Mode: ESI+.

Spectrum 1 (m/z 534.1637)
strong (>30%): 472.164 [C20H27N5NaO5S+] 534.164 [C21H29N5NaO8S+ (precursor)]
medium (5-30%): 325.095 473.167 371.100 428.122 353.090 454.154
weak (<5%): 516.153 [C21H27N5NaO7S+] 266.057
Result: C21H29N5NaO8S+; most likely C21H29N5O8S as [M+Na]+. No structure assigned. Another ion of the same compound would help confirm this. Observed at 0.7 min.

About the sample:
Source: Streptomyces sp.
Acquired on: Q Exactive
Preparation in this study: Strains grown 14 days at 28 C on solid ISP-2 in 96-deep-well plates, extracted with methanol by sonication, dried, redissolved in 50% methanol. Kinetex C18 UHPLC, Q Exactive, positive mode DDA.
Time: 14 days
Method: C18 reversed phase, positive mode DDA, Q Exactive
Material: culture extract
Medium: ISP-2 agar
Extract: methanol
Data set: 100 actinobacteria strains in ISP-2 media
